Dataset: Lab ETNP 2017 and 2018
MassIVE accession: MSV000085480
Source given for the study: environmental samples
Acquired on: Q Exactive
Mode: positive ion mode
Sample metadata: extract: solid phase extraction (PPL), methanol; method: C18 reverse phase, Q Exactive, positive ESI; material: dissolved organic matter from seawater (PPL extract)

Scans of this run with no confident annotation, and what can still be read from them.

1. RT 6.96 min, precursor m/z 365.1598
145.1017	0.175 <C11H13+>
157.1016	0.245 <C12H13+>
159.1171	0.186 <C12H15+>
171.1171	0.236 <C13H15+>
173.0961	0.215 <C12H13O+>
173.1328	0.207 <C13H17+>
185.0961	0.198 <C13H13O+>
185.1328	0.177 <C14H17+>
187.1121	0.235 <C13H15O+>
199.1119	0.327 <C14H15O+>
203.1066	0.199 <C13H15O2+>
213.1277	0.246 <C15H17O+>
217.1228	0.252 <C14H17O2+>
227.1073	0.323 <C15H15O2+>
227.1422	0.192
231.1385	0.210 <C15H19O2+>
241.1232	0.291 <C16H17O2+>
245.1172	0.280 <C15H17O3+>
255.1386	0.195 <C17H19O2+>
259.1335	0.332 <C16H19O3+>
269.1180	0.219 <C17H17O3+>
273.1128	0.212 <C16H17O4+>
273.1493	0.242 <C17H21O3+>
283.1696	0.185
287.1287	0.431 <C17H19O4+>
287.1644	0.225 <C18H23O3+>
301.1440	0.340 <C18H21O4+>
301.1804	0.244
305.1394	0.261 <C17H21O5+>
319.1546	0.376 <C18H23O5+>
329.1385	0.205 <C19H21O5+>
329.1754	0.246
333.1344	0.200 <C18H21O6+>
347.1489	0.401 <C19H23O6+>
347.1865	0.400
365.1584	1.000 <C19H25O7+ (precursor)>
What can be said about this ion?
Ion C19H25O7+, likely [M+H]+ of C19H24O7; structure open.

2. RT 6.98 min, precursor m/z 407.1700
119.0856	0.080 <C9H11+>
157.1013	0.089 <C12H13+>
161.0965	0.077 <C11H13O+>
171.1171	0.075 <C13H15+>
173.0961	0.081 <C12H13O+>
187.1119	0.076 <C13H15O+>
199.1118	0.096 <C14H15O+>
211.1125	0.076 <C15H15O+>
215.1066	0.080 <C14H15O2+>
225.1277	0.076 <C16H17O+>
227.1083	0.077
229.1224	0.081 <C15H17O2+>
241.1223	0.125 <C16H17O2+>
245.1171	0.077 <C15H17O3+>
255.1385	0.114 <C17H19O2+>
269.1176	0.127 <C17H17O3+>
283.1331	0.142 <C18H19O3+>
287.1283	0.084 <C17H19O4+>
297.1488	0.080 <C19H21O3+>
301.1432	0.111 <C18H21O4+>
311.1279	0.123 <C19H19O4+>
311.1651	0.089 <C20H23O3+>
315.1228	0.081 <C18H19O5+>
315.1593	0.135 <C19H23O4+>
329.1387	0.161 <C19H21O5+>
329.1753	0.131 <C20H25O4+>
343.1580	0.116
343.1864	0.098
347.1496	0.089 <C19H23O6+>
357.1325	0.081
361.1649	0.107 <C20H25O6+>
371.1480	0.086
375.1444	0.145 <C20H23O7+>
389.1554	0.163
389.2027	0.118
407.1688	1.000 <C21H27O8+ (precursor)>
What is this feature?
Ion C21H27O8+, likely [M+H]+ of C21H26O8; structure open.

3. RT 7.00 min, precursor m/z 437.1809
107.0856	0.079 <C8H11+>
121.1013	0.081 <C9H13+>
133.1013	0.088 <C10H13+>
135.0808	0.080 <C9H11O+>
157.1017	0.088 <C12H13+>
183.1169	0.088 <C14H15+>
201.0913	0.083 <C13H13O2+>
225.1285	0.083 <C16H17O+>
229.1221	0.080 <C15H17O2+>
239.1084	0.079
241.1225	0.080 <C16H17O2+>
243.1383	0.082 <C16H19O2+>
253.1225	0.092 <C17H17O2+>
267.1379	0.092 <C18H19O2+>
271.1333	0.091 <C17H19O3+>
281.1185	0.097
281.1527	0.079
285.1493	0.091 <C18H21O3+>
295.1333	0.121 <C19H19O3+>
295.1701	0.081 <C20H23O2+>
299.1287	0.103 <C18H19O4+>
299.1646	0.082 <C19H23O3+>
313.1441	0.105 <C19H21O4+>
317.1389	0.080 <C18H21O5+>
327.1248	0.080
341.1386	0.159 <C20H21O5+>
359.1481	0.126
373.2039	0.123
377.1591	0.102 <C20H25O7+>
387.1869	0.076
391.1723	0.094
401.2016	0.083
405.1551	0.116 <C21H25O8+>
419.1625	0.168
419.2120	0.098
437.1839	1.000 <C22H29O9+ (precursor)>
What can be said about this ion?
Best ion formula, uncertain: C22H29O9+.

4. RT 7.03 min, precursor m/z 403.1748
109.0650	0.058 <C7H9O+>
119.0856	0.049 <C9H11+>
121.1015	0.048 <C9H13+>
133.1014	0.047 <C10H13+>
135.0807	0.051 <C9H11O+>
147.0808	0.043 <C10H11O+>
159.0810	0.042 <C11H11O+>
161.0964	0.042 <C11H13O+>
167.0706	0.041 <C9H11O3+>
173.0965	0.052 <C12H13O+>
185.0962	0.041 <C13H13O+>
187.1118	0.045 <C13H15O+>
195.1172	0.045 <C15H15+>
203.1069	0.044 <C13H15O2+>
227.1079	0.044 <C15H15O2+>
251.1423	0.058
255.1385	0.052 <C17H19O2+>
269.1531	0.041 <C18H21O2+>
279.1382	0.050 <C19H19O2+>
283.1331	0.052 <C18H19O3+>
297.1493	0.062 <C19H21O3+>
307.1324	0.043 <C20H19O3+>
311.1276	0.044 <C19H19O4+>
311.1642	0.076 <C20H23O3+>
325.1447	0.060 <C20H21O4+>
325.1806	0.045 <C21H25O3+>
339.1583	0.073
343.1549	0.058 <C20H23O5+>
357.1696	0.088 <C21H25O5+>
357.2078	0.048
367.1547	0.050 <C22H23O5+>
367.1911	0.045
371.1522	0.056
385.1627	0.135
385.2077	0.084
403.1743	1.000 <C22H27O7+ (precursor)>
Which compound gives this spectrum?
Best ion formula, uncertain: C22H27O7+.

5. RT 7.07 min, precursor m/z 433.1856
95.0857	0.402 <C7H11+>
107.0856	0.408 <C8H11+>
109.0645	0.417 <C7H9O+>
119.0856	0.458 <C9H11+>
123.0802	0.492 <C8H11O+>
145.1011	0.385 <C11H13+>
157.1015	0.436 <C12H13+>
173.0964	0.413 <C12H13O+>
183.1167	0.400 <C14H15+>
213.1282	0.415 <C15H17O+>
215.1072	0.399 <C14H15O2+>
223.1131	0.445 <C16H15O+>
227.1080	0.413 <C15H15O2+>
241.1223	0.518 <C16H17O2+>
251.1436	0.461 <C18H19O+>
269.1187	0.398 <C17H17O3+>
269.1538	0.483 <C18H21O2+>
279.1381	0.409 <C19H19O2+>
283.1336	0.480 <C18H19O3+>
297.1131	0.441 <C18H17O4+>
297.1493	0.705 <C19H21O3+>
311.1645	0.545 <C20H23O3+>
325.1807	0.440 <C21H25O3+>
329.1762	0.438 <C20H25O4+>
339.1594	0.726 <C21H23O4+>
353.1753	0.545 <C22H25O4+>
357.1706	0.646 <C21H25O5+>
371.1862	0.739 <C22H27O5+>
375.1866	0.496
385.1654	0.431 <C22H25O6+>
389.2004	0.454
399.1801	0.458
403.1332	0.468
403.1837	0.396
417.1499	0.440
417.1952	1.000
Annotation?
Best ion formula, uncertain: C23H29O8+.

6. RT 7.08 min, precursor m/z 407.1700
107.0861	0.070 <C8H11+>
157.1016	0.073 <C12H13+>
171.1169	0.070 <C13H15+>
173.0959	0.095 <C12H13O+>
187.1112	0.071 <C13H15O+>
195.1172	0.071 <C15H15+>
199.1120	0.077 <C14H15O+>
227.1072	0.080 <C15H15O2+>
229.1227	0.072 <C15H17O2+>
237.1281	0.072 <C17H17O+>
241.1230	0.118 <C16H17O2+>
243.1388	0.073 <C16H19O2+>
255.1011	0.070 <C16H15O3+>
255.1384	0.115 <C17H19O2+>
269.1177	0.141 <C17H17O3+>
269.1539	0.081 <C18H21O2+>
283.1334	0.122 <C18H19O3+>
287.1281	0.077 <C17H19O4+>
297.1493	0.118 <C19H21O3+>
301.1440	0.108 <C18H21O4+>
311.1279	0.118 <C19H19O4+>
311.1644	0.096 <C20H23O3+>
315.1598	0.110 <C19H23O4+>
329.1389	0.131 <C19H21O5+>
329.1754	0.104 <C20H25O4+>
343.1538	0.105 <C20H23O5+>
343.1911	0.088
347.1496	0.095 <C19H23O6+>
357.1330	0.091 <C20H21O6+>
361.1629	0.093
371.1471	0.093
371.1875	0.104
375.1438	0.124 <C20H23O7+>
389.1543	0.139
389.2027	0.123
407.1685	1.000 <C21H27O8+ (precursor)>
What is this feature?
Ion C21H27O8+, likely [M+H]+ of C21H26O8; structure open.

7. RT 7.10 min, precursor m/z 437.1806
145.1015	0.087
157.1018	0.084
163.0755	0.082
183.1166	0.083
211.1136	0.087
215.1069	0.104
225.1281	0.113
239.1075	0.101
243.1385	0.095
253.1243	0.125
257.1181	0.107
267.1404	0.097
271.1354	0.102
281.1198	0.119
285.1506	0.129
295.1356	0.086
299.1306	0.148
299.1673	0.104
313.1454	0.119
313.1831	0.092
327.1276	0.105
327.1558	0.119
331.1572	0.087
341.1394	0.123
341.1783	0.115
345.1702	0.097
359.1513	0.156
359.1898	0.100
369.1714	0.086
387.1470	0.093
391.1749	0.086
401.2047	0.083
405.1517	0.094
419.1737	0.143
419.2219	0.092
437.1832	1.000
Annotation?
Composition C22H29O9+; not identified further. A better scan would help confirm this.

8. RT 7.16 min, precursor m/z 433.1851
93.0701	0.051 <C7H9+>
109.0649	0.047 <C7H9O+>
119.0856	0.052 <C9H11+>
123.0806	0.049 <C8H11O+>
135.0806	0.044 <C9H11O+>
157.1019	0.065 <C12H13+>
161.0964	0.045 <C11H13O+>
171.1174	0.047 <C13H15+>
173.0962	0.053 <C12H13O+>
187.1122	0.050 <C13H15O+>
199.1120	0.043 <C14H15O+>
211.1125	0.042 <C15H15O+>
213.0917	0.043 <C14H13O2+>
225.1279	0.043 <C16H17O+>
227.1072	0.046 <C15H15O2+>
241.1226	0.044 <C16H17O2+>
253.1229	0.048 <C17H17O2+>
267.1382	0.065 <C18H19O2+>
281.1544	0.046 <C19H21O2+>
295.1327	0.059 <C19H19O3+>
309.1488	0.046 <C20H21O3+>
311.1651	0.044 <C20H23O3+>
313.1441	0.051 <C19H21O4+>
323.1637	0.059 <C21H23O3+>
327.1595	0.058 <C20H23O4+>
337.1435	0.053 <C21H21O4+>
341.1753	0.047 <C21H25O4+>
355.1551	0.058 <C21H23O5+>
369.1685	0.060
369.2075	0.046
373.1641	0.049 <C21H25O6+>
387.1800	0.070 <C22H27O6+>
397.1659	0.046 <C23H25O6+>
401.1601	0.086 <C22H25O7+>
415.1716	0.124
433.1845	1.000 <C23H29O8+ (precursor)>
Identity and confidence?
Best ion formula, uncertain: C23H29O8+.

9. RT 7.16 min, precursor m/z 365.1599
107.0858	0.159 <C8H11+>
145.1012	0.141 <C11H13+>
157.1013	0.202 <C12H13+>
159.1172	0.171 <C12H15+>
171.1171	0.181 <C13H15+>
173.0963	0.146 <C12H13O+>
187.1121	0.151 <C13H15O+>
199.1120	0.209 <C14H15O+>
203.1069	0.183 <C13H15O2+>
213.1274	0.179 <C15H17O+>
217.1219	0.192 <C14H17O2+>
227.1072	0.219 <C15H15O2+>
229.1224	0.142 <C15H17O2+>
231.1386	0.158 <C15H19O2+>
241.1228	0.241 <C16H17O2+>
245.1176	0.197 <C15H17O3+>
255.1383	0.153 <C17H19O2+>
259.1328	0.267 <C16H19O3+>
269.1200	0.162
269.1516	0.152
273.1154	0.152
273.1487	0.198 <C17H21O3+>
283.1694	0.150
287.1286	0.303 <C17H19O4+>
287.1645	0.219 <C18H23O3+>
301.1440	0.248 <C18H21O4+>
301.1804	0.278
305.1386	0.226 <C17H21O5+>
315.1233	0.158 <C18H19O5+>
319.1545	0.222 <C18H23O5+>
329.1384	0.178 <C19H21O5+>
329.1753	0.227
333.1342	0.197 <C18H21O6+>
347.1487	0.329 <C19H23O6+>
347.1865	0.310
365.1581	1.000 <C19H25O7+ (precursor)>
Identity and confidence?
Ion C19H25O7+, likely [M+H]+ of C19H24O7; structure open.

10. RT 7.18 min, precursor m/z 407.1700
145.1014	0.069 <C11H13+>
157.1015	0.080 <C12H13+>
159.1173	0.066 <C12H15+>
173.0961	0.072 <C12H13O+>
185.0966	0.079 <C13H13O+>
195.1172	0.063 <C15H15+>
209.1328	0.069 <C16H17+>
213.0909	0.063 <C14H13O2+>
215.1078	0.064 <C14H15O2+>
223.1131	0.062 <C16H15O+>
227.1072	0.066 <C15H15O2+>
229.1226	0.063 <C15H17O2+>
241.1233	0.112 <C16H17O2+>
255.1380	0.103 <C17H19O2+>
269.1180	0.108 <C17H17O3+>
283.1335	0.112 <C18H19O3+>
283.1699	0.086 <C19H23O2+>
287.1281	0.078 <C17H19O4+>
297.1492	0.076 <C19H21O3+>
301.1440	0.084 <C18H21O4+>
311.1285	0.095 <C19H19O4+>
311.1649	0.100 <C20H23O3+>
315.1226	0.066 <C18H19O5+>
315.1595	0.087 <C19H23O4+>
329.1385	0.130 <C19H21O5+>
329.1752	0.108 <C20H25O4+>
343.1546	0.097 <C20H23O5+>
343.1882	0.079
347.1478	0.067
357.1334	0.081 <C20H21O6+>
361.1647	0.091 <C20H25O6+>
371.1867	0.097
375.1412	0.113
389.1539	0.143
389.2040	0.101
407.1689	1.000 <C21H27O8+ (precursor)>
Best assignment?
Ion C21H27O8+, likely [M+H]+ of C21H26O8; structure open.

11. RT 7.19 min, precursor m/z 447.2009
95.0493	0.065 <C6H7O+>
107.0855	0.082 <C8H11+>
109.0651	0.072 <C7H9O+>
119.0857	0.064 <C9H11+>
123.0805	0.053 <C8H11O+>
133.1013	0.054 <C10H13+>
135.0806	0.091 <C9H11O+>
145.1013	0.060 <C11H13+>
147.0804	0.056 <C10H11O+>
149.0964	0.056 <C10H13O+>
157.1014	0.056 <C12H13+>
171.1170	0.060 <C13H15+>
173.0966	0.056 <C12H13O+>
187.1120	0.066 <C13H15O+>
199.1121	0.057 <C14H15O+>
227.1077	0.059 <C15H15O2+>
241.1231	0.063 <C16H17O2+>
253.1229	0.065 <C17H17O2+>
267.1380	0.063 <C18H19O2+>
281.1539	0.074 <C19H21O2+>
295.1327	0.071 <C19H19O3+>
299.1272	0.054
309.1493	0.064 <C20H21O3+>
323.1643	0.056 <C21H23O3+>
327.1585	0.065
341.1758	0.062 <C21H25O4+>
351.1608	0.080 <C22H23O4+>
355.1919	0.064 <C22H27O4+>
369.1697	0.099 <C22H25O5+>
383.1855	0.108 <C23H27O5+>
401.1978	0.083 <C23H29O6+>
411.1801	0.074 <C24H27O6+>
415.1362	0.058
415.1779	0.078
429.1899	0.142
447.2035	1.000 <C24H31O8+ (precursor)>
Identity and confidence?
Best ion formula, uncertain: C24H31O8+.

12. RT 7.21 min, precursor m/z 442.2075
123.0804	0.486 <C8H11O+>
183.1017	0.689 <C10H15O3+>
217.1228	0.371 <C14H17O2+>
227.1072	0.359 <C15H15O2+>
241.1239	0.358
243.1385	0.334 <C16H19O2+>
245.1185	0.404 <C15H17O3+>
255.1026	0.352
259.1331	0.356 <C16H19O3+>
269.1197	0.438
269.1526	0.338
273.1139	0.365
283.1331	0.326 <C18H19O3+>
287.1286	0.539
301.1439	0.519 <C18H21O4+>
305.1381	0.365 <C17H21O5+>
315.1228	0.511 <C18H19O5+>
329.1386	0.696 <C19H21O5+>
329.1750	0.551 <C20H25O4+>
333.1331	0.518 <C18H21O6+>
333.1709	0.395 <C19H25O5+>
347.1491	0.829 <C19H23O6+>
347.1866	0.380 <C20H27O5+>
361.1649	0.542 <C20H25O6+>
365.1601	0.461 <C19H25O7+>
375.1438	0.789 <C20H23O7+>
375.1867	0.395
379.1761	0.576 <C20H27O7+>
389.1558	0.524
389.2024	0.435
393.1526	0.947
401.1567	0.537
407.1652	1.000
407.2091	0.662
425.1733	0.400
425.2196	0.395
Identity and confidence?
Ion C21H32NO9+, likely [M+NH4]+ of C21H28O9; structure open.

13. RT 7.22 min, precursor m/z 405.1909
107.0855	0.114 <C8H11+>
119.0853	0.116 <C9H11+>
145.1013	0.108 <C11H13+>
157.1012	0.118 <C12H13+>
173.0961	0.120 <C12H13O+>
187.1118	0.115 <C13H15O+>
197.1335	0.127 <C15H17+>
199.1121	0.124 <C14H15O+>
211.1120	0.131 <C15H15O+>
211.1476	0.113 <C16H19+>
213.1269	0.110 <C15H17O+>
225.1282	0.115 <C16H17O+>
239.1081	0.122
239.1445	0.137
253.1226	0.147 <C17H17O2+>
255.1381	0.113 <C17H19O2+>
267.1381	0.166 <C18H19O2+>
281.1540	0.188 <C19H21O2+>
285.1165	0.118
285.1448	0.132
295.1332	0.108 <C19H19O3+>
299.1640	0.147 <C19H23O3+>
309.1489	0.132 <C20H21O3+>
313.1439	0.142 <C19H21O4+>
327.1230	0.141 <C19H19O5+>
327.1593	0.287 <C20H23O4+>
341.1752	0.197 <C21H25O4+>
345.1700	0.130 <C20H25O5+>
355.1558	0.167
359.1830	0.149
369.1685	0.165
373.1237	0.154
373.1676	0.126
387.1404	0.115
387.1808	0.398 <C22H27O6+>
405.1915	1.000 <C22H29O7+ (precursor)>
What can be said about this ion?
Ion C22H29O7+, likely [M+H]+ of C22H28O7; structure open.

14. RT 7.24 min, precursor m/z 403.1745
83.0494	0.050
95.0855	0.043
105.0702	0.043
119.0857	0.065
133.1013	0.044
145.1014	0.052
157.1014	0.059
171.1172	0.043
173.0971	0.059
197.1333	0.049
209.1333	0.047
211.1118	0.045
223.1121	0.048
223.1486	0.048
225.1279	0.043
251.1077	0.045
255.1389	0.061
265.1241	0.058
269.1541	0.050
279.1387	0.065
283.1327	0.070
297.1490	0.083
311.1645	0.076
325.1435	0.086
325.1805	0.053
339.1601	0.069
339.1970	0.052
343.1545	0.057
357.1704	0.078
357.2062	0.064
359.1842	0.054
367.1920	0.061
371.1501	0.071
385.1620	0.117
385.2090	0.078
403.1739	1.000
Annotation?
Probably not a sample metabolite as such: calcium adduct ion, CaC16H31N2O7+.

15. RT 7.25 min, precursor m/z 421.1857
83.0494	0.085 <C5H7O+>
109.0649	0.083 <C7H9O+>
119.0857	0.076 <C9H11+>
157.1014	0.079 <C12H13+>
171.1172	0.094 <C13H15+>
173.0969	0.077 <C12H13O+>
185.0961	0.079 <C13H13O+>
189.0910	0.090 <C12H13O2+>
195.1170	0.095 <C15H15+>
199.1124	0.077 <C14H15O+>
215.1075	0.078 <C14H15O2+>
227.1082	0.093
237.1281	0.087 <C17H17O+>
241.1228	0.124 <C16H17O2+>
251.1440	0.088 <C18H19O+>
255.1385	0.116 <C17H19O2+>
265.1246	0.077
269.1539	0.099 <C18H21O2+>
279.1381	0.080 <C19H19O2+>
283.1334	0.118 <C18H19O3+>
297.1489	0.141 <C19H21O3+>
301.1443	0.100 <C18H21O4+>
311.1649	0.111 <C20H23O3+>
315.1595	0.151 <C19H23O4+>
325.1440	0.135 <C20H21O4+>
329.1451	0.089
329.1758	0.085 <C20H25O4+>
339.1591	0.085 <C21H23O4+>
343.1548	0.190 <C20H23O5+>
357.1701	0.172 <C21H25O5+>
371.1491	0.109 <C21H23O6+>
375.1820	0.088 <C21H27O6+>
385.1592	0.088
389.1619	0.107
403.1733	0.219
421.1847	1.000 <C22H29O8+ (precursor)>
Which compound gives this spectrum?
Ion C22H29O8+, likely [M+H]+ of C22H28O8; structure open.

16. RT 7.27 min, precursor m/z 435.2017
107.0856	0.222 <C8H11+>
119.0857	0.180 <C9H11+>
145.1012	0.191 <C11H13+>
157.1014	0.216 <C12H13+>
161.0963	0.215 <C11H13O+>
165.0909	0.174 <C10H13O2+>
171.1174	0.198 <C13H15+>
183.1173	0.205 <C14H15+>
189.0912	0.175 <C12H13O2+>
211.1117	0.169 <C15H15O+>
213.1278	0.178 <C15H17O+>
225.1276	0.196 <C16H17O+>
241.1226	0.176 <C16H17O2+>
255.1386	0.172 <C17H19O2+>
265.1227	0.175
269.1530	0.218
279.1381	0.205
283.1333	0.282 <C18H19O3+>
283.1690	0.182 <C19H23O2+>
293.1538	0.193 <C20H21O2+>
297.1488	0.207 <C19H21O3+>
311.1642	0.311 <C20H23O3+>
325.1436	0.208 <C20H21O4+>
339.1604	0.229 <C21H23O4+>
343.1543	0.181 <C20H23O5+>
357.1331	0.173 <C20H21O6+>
357.1706	0.286 <C21H25O5+>
371.1854	0.337 <C22H27O5+>
375.1814	0.172 <C21H27O6+>
389.1973	0.180 <C22H29O6+>
399.1785	0.265
403.1307	0.268
403.1849	0.240
417.1501	0.185
417.1942	0.472
435.2077	1.000
Identity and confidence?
Ion C23H31O8+, likely [M+H]+ of C23H30O8; structure open.
